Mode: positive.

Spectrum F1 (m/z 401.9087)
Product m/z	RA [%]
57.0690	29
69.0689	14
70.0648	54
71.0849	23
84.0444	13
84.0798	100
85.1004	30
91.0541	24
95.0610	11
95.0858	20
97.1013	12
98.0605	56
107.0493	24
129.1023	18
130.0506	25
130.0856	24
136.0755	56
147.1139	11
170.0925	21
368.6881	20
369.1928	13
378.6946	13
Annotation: By mass alone: 170.0925 C7H12N3O2+, 130.0506 C5H8NO3+, 129.1023 C6H13N2O+, 107.0493 C7H7O+, 98.0605 C5H8NO+, 97.1013 C7H13+, 95.0858 C7H11+, 95.0610 C5H7N2+, 91.0541 C7H7+, 84.0444 C4H6NO+, 70.0648 C4H8N+. Commonly read as 91.0541 (benzyl or tropylium), 70.0648 (proline immonium), though other structures fit. Eluted at 11.6 min.

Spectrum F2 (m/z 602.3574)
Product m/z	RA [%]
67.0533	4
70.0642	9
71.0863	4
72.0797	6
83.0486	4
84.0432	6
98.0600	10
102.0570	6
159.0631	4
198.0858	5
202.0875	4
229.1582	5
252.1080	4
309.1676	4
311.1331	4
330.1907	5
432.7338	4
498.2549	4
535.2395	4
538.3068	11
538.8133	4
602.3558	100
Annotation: By mass alone: 98.0600 C5H8NO+, 71.0863 C5H11+. Eluted at 11.6 min.

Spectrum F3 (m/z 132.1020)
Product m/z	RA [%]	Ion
67.9352	8
69.0702	14	C5H9+ (CH5NO2 lost)
73.0727	7
86.0961	100	C5H12N+ (CH2O2 lost)
87.0983	8
88.0134	12
90.9761	5
90.9880	18
106.0663	9
118.9835	8
Annotation: Tentatively Leucine, CC(C)CC(N)C(=O)O or a related isomer (C6H13NO2, [M+H]+). Likely class: Carboxylic acids and derivatives. A better scan would help confirm this. Eluted at 11.6 min.
Possible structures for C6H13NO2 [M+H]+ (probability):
Leucine, CC(C)CC(N)C(=O)O (0.58)
Isoleucine, CCC(C)C(N)C(=O)O (0.11)
other (0.31)

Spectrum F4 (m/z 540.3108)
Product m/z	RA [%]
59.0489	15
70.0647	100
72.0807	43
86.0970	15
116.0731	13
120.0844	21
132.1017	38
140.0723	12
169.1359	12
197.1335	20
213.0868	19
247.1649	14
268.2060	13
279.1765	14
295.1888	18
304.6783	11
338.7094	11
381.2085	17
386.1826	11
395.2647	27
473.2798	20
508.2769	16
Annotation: By mass alone: 86.0970 C5H12N+, 72.0807 C4H10N+, 70.0647 C4H8N+, 59.0489 C3H7O+. Commonly read as 86.0970 (leucine or isoleucine immonium), 70.0647 (proline immonium), though other structures fit. Eluted at 11.6 min.

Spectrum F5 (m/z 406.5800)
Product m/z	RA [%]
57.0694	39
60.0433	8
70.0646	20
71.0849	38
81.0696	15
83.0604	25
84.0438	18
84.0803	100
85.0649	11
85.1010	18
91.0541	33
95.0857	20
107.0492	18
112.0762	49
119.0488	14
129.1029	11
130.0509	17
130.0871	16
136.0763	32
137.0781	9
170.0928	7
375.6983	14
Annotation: By mass alone: 136.0763 C8H10NO+, 130.0871 C6H12NO2+, 129.1029 C6H13N2O+, 112.0762 C6H10NO+, 107.0492 C7H7O+, 95.0857 C7H11+, 91.0541 C7H7+, 85.1010 C6H13+, 85.0649 C5H9O+, 84.0803 C5H10N+, 84.0438 C4H6NO+, 83.0604 C4H7N2+, 81.0696 C6H9+, 71.0849 C5H11+, 70.0646 C4H8N+, 57.0694 C4H9+. Commonly read as 136.0763 (tyrosine immonium), 91.0541 (benzyl or tropylium), 84.0803 (lysine or pipecolate immonium), though other structures fit. Eluted at 11.6 min.

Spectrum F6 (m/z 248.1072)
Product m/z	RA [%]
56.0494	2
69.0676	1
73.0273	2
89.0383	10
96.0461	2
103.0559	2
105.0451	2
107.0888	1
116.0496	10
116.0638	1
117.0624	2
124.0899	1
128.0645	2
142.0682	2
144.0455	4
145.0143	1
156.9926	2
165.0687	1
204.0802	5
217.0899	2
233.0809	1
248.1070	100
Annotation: Tentative composition C17H14NO+. Eluted at 11.7 min.

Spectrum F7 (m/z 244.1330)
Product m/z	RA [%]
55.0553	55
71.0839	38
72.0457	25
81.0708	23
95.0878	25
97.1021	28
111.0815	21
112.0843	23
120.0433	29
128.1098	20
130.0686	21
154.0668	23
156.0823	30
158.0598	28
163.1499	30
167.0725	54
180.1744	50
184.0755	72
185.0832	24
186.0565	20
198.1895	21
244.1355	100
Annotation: No confident match or formula. Eluted at 11.7 min.

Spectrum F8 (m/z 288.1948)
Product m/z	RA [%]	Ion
89.1082	6
92.0496	7	C6H6N+ (C12H20O2 lost)
103.0542	6	C8H7+ (C10H19NO2 lost)
121.0125	6
130.0658	39	C9H8N+ (C9H18O2 lost)
141.0036	7
159.0682	68	C10H9NO+•
160.0707	18
165.0704	6
172.0751	37	C11H10NO+ (C7H16O lost)
173.0814	8
174.0545	6	C10H8NO2+ (C8H18 lost)
183.0652	6
184.0767	16
188.0758	6
198.0909	10
217.9420	7
223.1585	7
270.1853	100	C18H24NO+ (H2O lost)
271.1888	28
280.9209	6
288.1975	42	precursor
Annotation: Composition C18H26NO2+; not identified further. A better scan would help confirm this. Eluted at 11.7 min.

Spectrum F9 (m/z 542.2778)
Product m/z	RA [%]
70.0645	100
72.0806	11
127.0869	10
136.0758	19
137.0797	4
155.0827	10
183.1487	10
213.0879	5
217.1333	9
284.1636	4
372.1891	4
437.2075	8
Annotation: By mass alone: 136.0758 C8H10NO+, 127.0869 C6H11N2O+, 72.0806 C4H10N+, 70.0645 C4H8N+. Commonly read as 136.0758 (tyrosine immonium), 70.0645 (proline immonium), though other structures fit. Eluted at 11.7 min.

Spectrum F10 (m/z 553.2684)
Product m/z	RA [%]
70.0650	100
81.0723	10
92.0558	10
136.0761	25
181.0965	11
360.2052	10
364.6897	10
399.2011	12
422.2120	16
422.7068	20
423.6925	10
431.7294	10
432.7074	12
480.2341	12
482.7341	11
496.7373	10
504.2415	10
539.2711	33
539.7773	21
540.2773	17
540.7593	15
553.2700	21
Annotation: By mass alone: 136.0761 C8H10NO+, 70.0650 C4H8N+. Commonly read as 136.0761 (tyrosine immonium), 70.0650 (proline immonium), though other structures fit. Eluted at 11.8 min.

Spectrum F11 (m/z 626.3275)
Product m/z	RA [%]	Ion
70.0648	48	C4H8N+
86.0960	9	C5H12N+
116.0704	5	C5H10NO2+
132.0569	4
133.0422	6
136.0765	8	C8H10NO+
160.0504	100	C8H6N3O+
161.0535	11
178.0623	19	C10H10O3+•
183.1491	31	C10H19N2O+
188.0453	49	C9H6N3O2+
206.0574	7
211.1446	32	C11H19N2O2+
229.1551	18	C11H21N2O3+
273.1367	25	C16H19NO3+•
274.1378	9
301.1280	24	C14H21O7+
302.1303	5
326.2059	12
398.1772	8	C15H24N7O6+
Annotation: Tentative composition C31H44N7O7+. A better scan would help confirm this. Eluted at 11.8 min.

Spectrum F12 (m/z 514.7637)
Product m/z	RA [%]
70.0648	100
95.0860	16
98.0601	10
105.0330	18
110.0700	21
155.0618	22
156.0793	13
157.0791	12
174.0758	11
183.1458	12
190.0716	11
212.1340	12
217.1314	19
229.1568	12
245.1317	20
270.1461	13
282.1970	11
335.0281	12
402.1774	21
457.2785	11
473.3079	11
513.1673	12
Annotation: By mass alone: 98.0601 C5H8NO+, 95.0860 C7H11+, 70.0648 C4H8N+. Commonly read as 70.0648 (proline immonium), though other structures fit. Eluted at 11.8 min.

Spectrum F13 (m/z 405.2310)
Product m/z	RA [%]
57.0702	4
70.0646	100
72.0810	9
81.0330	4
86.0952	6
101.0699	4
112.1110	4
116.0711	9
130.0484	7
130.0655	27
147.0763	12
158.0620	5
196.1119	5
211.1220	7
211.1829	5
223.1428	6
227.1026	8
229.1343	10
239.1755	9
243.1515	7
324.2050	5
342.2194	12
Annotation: By mass alone: 147.0763 C5H11N2O3+, 130.0655 C9H8N+, 116.0711 C5H10NO2+, 72.0810 C4H10N+, 70.0646 C4H8N+. Commonly read as 130.0655 (indole methylene), 70.0646 (proline immonium), though other structures fit. Eluted at 11.9 min.

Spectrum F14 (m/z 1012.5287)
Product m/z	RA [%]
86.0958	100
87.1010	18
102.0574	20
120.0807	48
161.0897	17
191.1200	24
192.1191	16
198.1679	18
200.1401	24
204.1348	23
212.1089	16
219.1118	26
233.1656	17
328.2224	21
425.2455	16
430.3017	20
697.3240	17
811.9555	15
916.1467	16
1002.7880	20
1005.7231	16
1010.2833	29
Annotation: By mass alone: 120.0807 C8H10N+. Commonly read as 120.0807 (phenylalanine immonium), though other structures fit. Eluted at 12.0 min.

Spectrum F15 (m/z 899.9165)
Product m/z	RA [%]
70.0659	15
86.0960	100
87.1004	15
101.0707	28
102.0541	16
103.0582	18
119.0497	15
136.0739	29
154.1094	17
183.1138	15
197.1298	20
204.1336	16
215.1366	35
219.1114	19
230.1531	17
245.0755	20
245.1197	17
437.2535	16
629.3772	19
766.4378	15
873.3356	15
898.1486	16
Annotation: By mass alone: 101.0707 C4H9N2O+, 86.0960 C5H12N+. Commonly read as 86.0960 (leucine or isoleucine immonium), though other structures fit. Eluted at 12.0 min.

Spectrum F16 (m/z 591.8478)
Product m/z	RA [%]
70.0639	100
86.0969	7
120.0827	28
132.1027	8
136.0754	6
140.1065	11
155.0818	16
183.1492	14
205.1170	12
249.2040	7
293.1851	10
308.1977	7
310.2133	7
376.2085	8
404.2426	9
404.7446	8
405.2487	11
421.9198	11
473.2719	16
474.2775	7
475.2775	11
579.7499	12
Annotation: By mass alone: 155.0818 C7H11N2O2+, 132.1027 C6H14NO2+, 86.0969 C5H12N+. Eluted at 12.0 min.

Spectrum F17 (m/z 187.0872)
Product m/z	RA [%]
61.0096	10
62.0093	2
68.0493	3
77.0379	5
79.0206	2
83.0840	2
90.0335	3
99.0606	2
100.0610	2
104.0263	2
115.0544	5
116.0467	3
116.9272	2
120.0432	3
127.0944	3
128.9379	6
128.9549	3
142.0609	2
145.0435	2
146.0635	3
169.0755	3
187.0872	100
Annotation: Tentative composition C11H11N2O+. A better scan would help confirm this. Eluted at 12.0 min.

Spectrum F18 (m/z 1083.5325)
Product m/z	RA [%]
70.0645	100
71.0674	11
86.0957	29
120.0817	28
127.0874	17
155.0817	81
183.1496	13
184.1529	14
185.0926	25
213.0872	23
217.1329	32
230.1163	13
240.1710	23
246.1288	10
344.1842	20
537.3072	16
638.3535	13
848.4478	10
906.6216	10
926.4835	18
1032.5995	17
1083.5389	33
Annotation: By mass alone: 155.0817 C7H11N2O2+, 127.0874 C6H11N2O+, 70.0645 C4H8N+. Commonly read as 70.0645 (proline immonium), though other structures fit. Eluted at 12.1 min.

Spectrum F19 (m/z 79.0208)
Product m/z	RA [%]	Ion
46.9949	7	CH3S+ (CH4O lost)
61.0102	33	C2H5S+ (H2O lost)
62.9898	13	CH3OS+ (CH4 lost)
63.9974	100
79.0207	84	precursor
Annotation: [M+H]+ of C2H6OS, probably Dimethyl sulfoxide, C[S+](C)[O-]. Eluted at 12.1 min.
Possible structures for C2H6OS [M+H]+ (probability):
Dimethyl sulfoxide, C[S+](C)[O-] (0.78)
other (0.22)

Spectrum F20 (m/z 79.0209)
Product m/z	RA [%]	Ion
46.9938	9
48.9729	6
61.0097	14
62.0180	11
62.9902	5	CH3OS+ (CH4 lost)
63.9970	100
79.0205	59	precursor
Annotation: Tentative composition C2H7OS+. The call may need more than this one scan. Eluted at 12.1 min.
Possible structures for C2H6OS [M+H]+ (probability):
Dimethyl sulfoxide, C[S+](C)[O-] (0.22)
other (0.78)

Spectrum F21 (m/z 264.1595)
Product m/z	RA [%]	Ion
71.0840	16
77.0379	12	C6H5+ (C9H17NO3 lost)
79.0558	9
89.0402	8
91.0553	29	C7H7+ (C8H15NO3 lost)
95.0873	9
103.0550	45	C8H7+ (C7H15NO3 lost)
104.0554	6
105.0460	4
120.0814	100	C8H10N+ (C7H12O3 lost)
120.9767	4
121.0848	9
149.0587	7
165.9781	6
166.0868	43	C9H12NO2+ (C6H10O lost)
167.0905	7
191.0857	5
194.0827	7
203.0864	8
205.1079	9
218.0920	7
233.1337	6
Annotation: C15H22NO3+; most likely C15H21NO3 as [M+H]+. No structure assigned. A better scan would help confirm this. Eluted at 12.1 min.
Possible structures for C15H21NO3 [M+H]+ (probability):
2-(4-methylpentanoylamino)-3-phenylpropanoic acid, CC(C)CCC(=O)NC(Cc1ccccc1)C(=O)O (0.34)
Phe-C6:0, CCCCCC(=O)NC(Cc1ccccc1)C(=O)O (0.07)
2-(2-ethylbutanoylamino)-3-phenylpropanoic acid, CCC(CC)C(=O)NC(Cc1ccccc1)C(=O)O (0.03)
other (0.56)

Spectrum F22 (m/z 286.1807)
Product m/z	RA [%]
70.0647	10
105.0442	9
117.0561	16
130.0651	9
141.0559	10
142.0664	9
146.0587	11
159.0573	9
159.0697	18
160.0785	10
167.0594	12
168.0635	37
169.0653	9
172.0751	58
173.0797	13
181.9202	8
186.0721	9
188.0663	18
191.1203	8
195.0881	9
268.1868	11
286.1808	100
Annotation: Tentative composition C18H24NO2+. Eluted at 12.1 min.

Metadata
Source: Pseudomonas aeruginosa
Instrument: timsTOF Pro
Study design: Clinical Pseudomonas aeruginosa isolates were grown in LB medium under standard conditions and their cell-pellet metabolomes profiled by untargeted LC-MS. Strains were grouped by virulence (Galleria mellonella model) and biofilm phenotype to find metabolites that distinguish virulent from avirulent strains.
Sample: strain: isolate CH2690; time: grown to OD600 about 2; method: reversed-phase C18 LC-MS, ESI positive, timsTOF Pro; medium: LB medium; material: bacterial cell pellet; extract: methanol
Dataset: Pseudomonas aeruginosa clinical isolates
